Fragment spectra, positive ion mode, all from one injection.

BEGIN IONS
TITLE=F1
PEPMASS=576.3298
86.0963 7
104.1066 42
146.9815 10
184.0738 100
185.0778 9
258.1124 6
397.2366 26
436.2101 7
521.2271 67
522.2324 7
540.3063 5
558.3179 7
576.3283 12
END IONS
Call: Ion C28H51NO9P+, likely [M+H]+ of C28H50NO9P; structure open. RT 5.4 min.
Assigned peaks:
576.3283 C28H51NO9P+ (precursor)
558.3179 C28H49NO8P+ loss of H2O
540.3063 C28H47NO7P+ loss of 2 H2O
436.2101 C19H35NO8P+
397.2366 C25H33O4+
258.1124 C15H16NO3+
184.0738 C5H15NO4P+
104.1066 C5H14NO+
86.0963 C5H12N+

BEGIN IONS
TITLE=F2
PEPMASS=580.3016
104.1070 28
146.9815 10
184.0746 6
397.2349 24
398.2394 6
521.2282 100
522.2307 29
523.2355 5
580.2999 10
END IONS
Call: Tentatively the lipid LPC 20:5;O (C28H48NO8P, [M+Na]+). RT 5.4 min.
Assigned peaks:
580.2999 C28H48NNaO8P+ (precursor)
521.2282 C25H39NaO8P+ loss of C3H9N
184.0746 C12H10NO+
146.9815 C2H5NaO4P+
104.1070 C5H14NO+

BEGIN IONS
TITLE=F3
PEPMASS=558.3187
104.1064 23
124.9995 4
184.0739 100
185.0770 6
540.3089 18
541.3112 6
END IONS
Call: Tentative composition C28H49NO8P+. This scan alone may not settle the call. RT 5.4 min.

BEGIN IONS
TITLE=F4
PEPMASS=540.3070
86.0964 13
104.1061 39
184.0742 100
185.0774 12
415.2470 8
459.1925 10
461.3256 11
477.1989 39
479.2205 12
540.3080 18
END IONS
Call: Tentative composition C26H48NNaO7P+. RT 5.4 min.

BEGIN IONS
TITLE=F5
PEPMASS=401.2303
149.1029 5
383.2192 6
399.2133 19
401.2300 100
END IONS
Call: Ion formula C22H34NaO5+; adduct and structure open. RT 5.5 min.

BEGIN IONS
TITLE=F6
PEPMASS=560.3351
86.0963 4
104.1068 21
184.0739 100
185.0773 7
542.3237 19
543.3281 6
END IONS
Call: Ion formula C28H51NO8P+; adduct and structure open. This scan alone may not settle the call. RT 5.6 min.

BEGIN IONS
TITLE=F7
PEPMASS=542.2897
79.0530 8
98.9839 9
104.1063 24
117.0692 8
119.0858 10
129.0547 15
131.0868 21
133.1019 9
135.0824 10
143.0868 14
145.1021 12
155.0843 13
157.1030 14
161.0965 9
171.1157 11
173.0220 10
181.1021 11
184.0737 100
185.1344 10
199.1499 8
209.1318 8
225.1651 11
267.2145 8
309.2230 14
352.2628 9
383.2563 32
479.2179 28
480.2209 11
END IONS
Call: By mass alone: 171.1157 C13H15+, 129.0547 C6H9O3+, 119.0858 C9H11+, 117.0692 C9H9+, 104.1063 C5H14NO+. Possible markers: 104.1063 (choline). RT 5.6 min.

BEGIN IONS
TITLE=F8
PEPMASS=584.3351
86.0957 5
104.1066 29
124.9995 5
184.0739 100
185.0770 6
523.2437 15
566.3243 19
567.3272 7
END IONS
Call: By mass alone: 104.1066 C5H14NO+, 86.0957 C5H12N+. Possible markers: 104.1066 (choline). RT 5.6 min.

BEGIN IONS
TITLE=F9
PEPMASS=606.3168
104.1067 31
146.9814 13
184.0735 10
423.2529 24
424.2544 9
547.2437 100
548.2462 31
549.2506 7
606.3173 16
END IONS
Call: Likely the lipid PC 22:5 (C30H50NO8P, [M+Na]+). This ion alone may not settle the call. RT 5.6 min.
Assigned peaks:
606.3173 C30H50NNaO8P+ (precursor)
547.2437 C27H41NaO8P+ loss of C3H9N
423.2529 C27H35O4+
146.9814 C2H5NaO4P+
104.1067 C5H14NO+

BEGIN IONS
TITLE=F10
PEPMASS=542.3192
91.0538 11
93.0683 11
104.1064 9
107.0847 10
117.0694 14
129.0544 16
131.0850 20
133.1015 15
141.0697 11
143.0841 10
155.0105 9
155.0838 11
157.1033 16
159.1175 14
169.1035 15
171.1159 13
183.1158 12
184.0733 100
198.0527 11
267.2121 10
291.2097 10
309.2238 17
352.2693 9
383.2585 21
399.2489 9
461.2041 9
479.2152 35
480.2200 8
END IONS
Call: By mass alone: 171.1159 C13H15+, 141.0697 C11H9+, 133.1015 C10H13+, 131.0850 C10H11+, 129.0544 C6H9O3+, 117.0694 C9H9+, 107.0847 C8H11+, 104.1064 C5H14NO+, 91.0538 C7H7+. RT 5.6 min.

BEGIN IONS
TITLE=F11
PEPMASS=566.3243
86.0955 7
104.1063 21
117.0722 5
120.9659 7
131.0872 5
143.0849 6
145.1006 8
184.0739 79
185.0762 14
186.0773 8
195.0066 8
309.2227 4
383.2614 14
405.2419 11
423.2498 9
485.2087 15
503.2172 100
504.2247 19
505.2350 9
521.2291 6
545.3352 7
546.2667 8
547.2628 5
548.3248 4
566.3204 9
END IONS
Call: Tentative composition C30H49NO7P+. This ion alone may not settle the call. Much of the strong signal is not assigned to this ion. RT 5.6 min.

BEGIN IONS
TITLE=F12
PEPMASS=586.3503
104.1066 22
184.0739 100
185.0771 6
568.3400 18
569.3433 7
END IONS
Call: Ion formula C30H53NO8P+; adduct and structure open. RT 5.7 min.

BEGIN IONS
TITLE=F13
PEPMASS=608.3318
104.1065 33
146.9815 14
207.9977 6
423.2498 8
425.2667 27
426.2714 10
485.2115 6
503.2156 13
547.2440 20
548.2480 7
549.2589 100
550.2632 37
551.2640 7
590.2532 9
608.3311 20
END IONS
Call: Likely the lipid PC 22:4 (C30H52NO8P, [M+Na]+). RT 5.7 min.
Assigned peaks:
608.3311 C30H52NNaO8P+ (precursor)
549.2589 C27H43NaO8P+ loss of C3H9N
207.9977 C3H8NNaO6P+
146.9815 C2H5NaO4P+
104.1065 C5H14NO+

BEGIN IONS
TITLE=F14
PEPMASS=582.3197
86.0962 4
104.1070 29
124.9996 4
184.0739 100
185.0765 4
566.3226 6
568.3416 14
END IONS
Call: Tentative composition C28H50NNaO8P+. This ion alone may not settle the call. RT 5.8 min.

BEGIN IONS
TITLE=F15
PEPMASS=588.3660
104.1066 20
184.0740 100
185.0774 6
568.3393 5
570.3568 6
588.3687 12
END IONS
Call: Ion formula C30H55NO8P+; adduct and structure open. This scan alone may not settle the call. RT 5.9 min.

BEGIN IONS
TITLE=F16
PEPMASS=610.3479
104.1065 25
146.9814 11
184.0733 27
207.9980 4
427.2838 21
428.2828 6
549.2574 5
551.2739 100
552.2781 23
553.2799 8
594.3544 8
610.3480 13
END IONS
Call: Likely the lipid PC 22:3 (C30H54NO8P, [M+Na]+). RT 5.9 min.
Assigned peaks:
610.3480 C30H54NNaO8P+ (precursor)
551.2739 C27H45NaO8P+ loss of C3H9N
427.2838 C27H39O4+
207.9980 C3H8NNaO6P+
146.9814 C2H5NaO4P+
104.1065 C5H14NO+

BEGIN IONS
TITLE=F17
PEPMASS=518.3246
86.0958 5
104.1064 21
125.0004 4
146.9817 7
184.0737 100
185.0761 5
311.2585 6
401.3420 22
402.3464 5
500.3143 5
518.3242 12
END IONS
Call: Likely the lipid LPC 18:3 (C26H48NO7P, [M+H]+). RT 6.0 min.
Assigned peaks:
518.3242 C26H49NO7P+ (precursor)
500.3143 C26H47NO6P+ loss of H2O
311.2585 C19H35O3+
184.0737 C5H15NO4P+
125.0004 C2H6O4P+
104.1064 C5H14NO+
86.0958 C5H12N+

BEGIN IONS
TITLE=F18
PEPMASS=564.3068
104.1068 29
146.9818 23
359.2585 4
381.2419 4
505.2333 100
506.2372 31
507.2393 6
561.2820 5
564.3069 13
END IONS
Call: Likely the lipid LPC 20:5 (C28H48NO7P, [M+Na]+). RT 6.1 min.
Assigned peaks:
564.3069 C28H48NNaO7P+ (precursor)
505.2333 C25H39NaO7P+ loss of C3H9N
381.2419 C25H33O3+
359.2585 C23H35O3+
146.9818 C2H5NaO4P+
104.1068 C5H14NO+

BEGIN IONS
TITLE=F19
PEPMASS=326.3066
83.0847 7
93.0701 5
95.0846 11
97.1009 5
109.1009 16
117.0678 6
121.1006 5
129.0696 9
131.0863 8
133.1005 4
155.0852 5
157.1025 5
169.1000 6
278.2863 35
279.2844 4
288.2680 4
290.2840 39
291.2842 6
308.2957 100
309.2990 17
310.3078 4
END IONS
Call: Ion C20H40NO2+, likely [M+H]+ of C20H39NO2; structure open. RT 6.1 min.

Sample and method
Species: Kyphosus vaigiensis
MS platform: maXis
Preparation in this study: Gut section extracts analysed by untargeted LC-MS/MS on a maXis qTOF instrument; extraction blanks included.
This injection: setting: farmed; material: pyloric caeca; treatment: mixed Sargassum and Gracilaria diet
Data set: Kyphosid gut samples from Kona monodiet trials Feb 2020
Keywords: fish, seaweed, digestion, metabolomics
Accession: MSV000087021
